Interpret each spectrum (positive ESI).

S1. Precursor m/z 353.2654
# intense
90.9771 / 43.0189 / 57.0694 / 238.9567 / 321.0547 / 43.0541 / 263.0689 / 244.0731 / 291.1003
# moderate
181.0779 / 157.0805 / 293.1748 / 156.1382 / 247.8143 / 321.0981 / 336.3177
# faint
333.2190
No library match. No confident formula. By mass alone: 57.0694 C4H9+, 43.0541 C3H7+.

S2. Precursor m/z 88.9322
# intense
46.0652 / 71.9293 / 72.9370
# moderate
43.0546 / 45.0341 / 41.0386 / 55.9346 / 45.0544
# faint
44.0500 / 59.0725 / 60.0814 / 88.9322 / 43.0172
Reads as iron adduct ion (FeHO2+).

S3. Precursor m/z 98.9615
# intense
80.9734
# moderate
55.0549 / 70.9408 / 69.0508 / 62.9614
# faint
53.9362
Likely inorganic or metal-containing ion.

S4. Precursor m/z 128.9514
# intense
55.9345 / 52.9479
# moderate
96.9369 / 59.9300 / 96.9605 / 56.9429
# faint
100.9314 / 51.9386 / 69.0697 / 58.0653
Likely inorganic or metal-containing ion.

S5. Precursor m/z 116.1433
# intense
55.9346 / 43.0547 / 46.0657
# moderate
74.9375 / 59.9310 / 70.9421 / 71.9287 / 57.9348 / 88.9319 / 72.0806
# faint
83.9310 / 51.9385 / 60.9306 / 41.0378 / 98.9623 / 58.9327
Likely formula C7H17N ([M+H]+, ion C7H18N+). Some main peaks are unassigned, so the spectrum may be mixed.

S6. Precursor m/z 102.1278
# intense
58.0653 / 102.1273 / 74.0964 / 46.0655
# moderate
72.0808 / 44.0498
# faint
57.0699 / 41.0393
[M+H]+ of C6H15N, probably Triethylamine, CCN(CC)CC.
Candidates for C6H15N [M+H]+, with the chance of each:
  0.80 Triethylamine, CCN(CC)CC
  0.20 none of these

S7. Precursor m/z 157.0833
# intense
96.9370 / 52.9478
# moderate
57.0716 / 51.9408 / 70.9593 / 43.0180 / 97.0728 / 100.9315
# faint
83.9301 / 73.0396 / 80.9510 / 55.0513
Likely inorganic or metal-containing ion.

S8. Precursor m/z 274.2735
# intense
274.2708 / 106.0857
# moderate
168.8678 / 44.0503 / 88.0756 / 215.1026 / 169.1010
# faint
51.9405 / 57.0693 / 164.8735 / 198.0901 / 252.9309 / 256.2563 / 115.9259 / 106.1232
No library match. No confident formula. By mass alone: 106.0857 C4H12NO2+, 88.0756 C4H10NO+, 57.0693 C4H9+.

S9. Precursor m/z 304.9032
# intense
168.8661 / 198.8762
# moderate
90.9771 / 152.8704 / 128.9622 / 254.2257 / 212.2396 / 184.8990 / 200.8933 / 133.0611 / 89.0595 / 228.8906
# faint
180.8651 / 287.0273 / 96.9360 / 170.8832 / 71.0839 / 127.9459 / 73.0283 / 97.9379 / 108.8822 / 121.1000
Likely inorganic or metal-containing ion.

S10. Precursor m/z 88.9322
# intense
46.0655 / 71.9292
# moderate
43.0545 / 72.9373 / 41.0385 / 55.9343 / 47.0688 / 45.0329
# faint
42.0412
Reads as iron adduct ion (FeHO2+).

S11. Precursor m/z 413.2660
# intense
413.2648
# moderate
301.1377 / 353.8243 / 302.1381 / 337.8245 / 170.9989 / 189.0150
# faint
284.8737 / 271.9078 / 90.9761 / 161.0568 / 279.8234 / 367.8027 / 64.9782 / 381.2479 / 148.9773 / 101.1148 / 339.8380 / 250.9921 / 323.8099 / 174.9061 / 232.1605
Main product ions: 189.0150 C8H6NaO4+, 161.0568 C8H10NaO2+. Ion formula C24H38NaO4+; adduct and structure open.

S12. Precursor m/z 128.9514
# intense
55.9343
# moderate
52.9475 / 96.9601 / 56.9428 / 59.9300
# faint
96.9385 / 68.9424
Likely inorganic or metal-containing ion.

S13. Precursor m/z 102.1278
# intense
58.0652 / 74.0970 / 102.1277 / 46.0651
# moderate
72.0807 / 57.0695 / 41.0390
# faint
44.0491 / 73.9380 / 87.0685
Peaks explained: 74.0970 C4H12N+, 58.0652 C3H8N+, 46.0651 C2H8N+. [M+H]+ of C6H15N, probably Triethylamine, CCN(CC)CC.
Candidates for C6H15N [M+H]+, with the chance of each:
  0.80 Triethylamine, CCN(CC)CC
  0.20 none of these

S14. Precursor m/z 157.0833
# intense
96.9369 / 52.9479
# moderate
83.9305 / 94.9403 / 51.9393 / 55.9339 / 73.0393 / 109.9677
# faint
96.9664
Likely inorganic or metal-containing ion.

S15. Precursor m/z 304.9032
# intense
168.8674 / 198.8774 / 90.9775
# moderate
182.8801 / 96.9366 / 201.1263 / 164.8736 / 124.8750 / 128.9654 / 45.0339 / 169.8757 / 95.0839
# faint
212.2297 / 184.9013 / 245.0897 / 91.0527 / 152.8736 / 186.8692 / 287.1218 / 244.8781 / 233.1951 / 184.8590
Likely inorganic or metal-containing ion.

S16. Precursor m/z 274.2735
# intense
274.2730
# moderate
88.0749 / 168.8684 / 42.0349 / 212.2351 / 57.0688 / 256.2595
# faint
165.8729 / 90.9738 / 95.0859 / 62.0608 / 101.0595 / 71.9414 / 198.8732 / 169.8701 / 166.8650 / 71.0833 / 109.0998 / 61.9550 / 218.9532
Fragments: 88.0749 C4H10NO+, 57.0688 C4H9+. [M+H]+ of C16H35NO2; a weak lead is Lauryldiethanolamine, CCCCCCCCCCCCN(CCO)CCO or something close to it.

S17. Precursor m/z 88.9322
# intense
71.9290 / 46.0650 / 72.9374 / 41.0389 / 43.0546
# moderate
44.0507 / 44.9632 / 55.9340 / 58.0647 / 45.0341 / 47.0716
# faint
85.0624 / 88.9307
Reads as iron adduct ion (FeHO2+).

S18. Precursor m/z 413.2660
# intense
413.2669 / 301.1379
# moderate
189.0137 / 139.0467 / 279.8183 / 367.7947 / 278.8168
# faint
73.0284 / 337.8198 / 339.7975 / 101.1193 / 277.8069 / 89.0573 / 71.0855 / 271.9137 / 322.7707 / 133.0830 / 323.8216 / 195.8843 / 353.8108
Fragment formulas: 73.0284 C3H5O2+, 71.0855 C5H11+. Best ion formula, uncertain: C24H38NaO4+.

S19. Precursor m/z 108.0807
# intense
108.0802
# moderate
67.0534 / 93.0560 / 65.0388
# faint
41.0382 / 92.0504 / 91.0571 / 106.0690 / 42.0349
Best ion formula, uncertain: C7H10N+. This spectrum alone may not be enough to confirm it.

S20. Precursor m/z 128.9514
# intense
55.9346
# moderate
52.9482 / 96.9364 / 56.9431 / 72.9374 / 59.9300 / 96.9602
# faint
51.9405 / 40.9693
Likely inorganic or metal-containing ion.

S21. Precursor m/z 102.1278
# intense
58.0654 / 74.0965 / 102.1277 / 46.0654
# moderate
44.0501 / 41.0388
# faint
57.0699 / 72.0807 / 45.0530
[M+H]+ of C6H15N, probably Triethylamine, CCN(CC)CC. Likely class: Organonitrogen compounds.
Candidates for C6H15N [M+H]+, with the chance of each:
  0.80 Triethylamine, CCN(CC)CC
  0.20 none of these

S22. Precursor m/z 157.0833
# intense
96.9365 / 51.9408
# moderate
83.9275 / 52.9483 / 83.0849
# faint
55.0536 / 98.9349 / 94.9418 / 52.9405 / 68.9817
Likely inorganic or metal-containing ion.

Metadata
Source: Homo sapiens
Mass spectrometer: 6545 Q-TOF LC/MS
Project: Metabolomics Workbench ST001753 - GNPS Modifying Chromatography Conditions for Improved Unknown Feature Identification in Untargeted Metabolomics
Keywords: GNPS
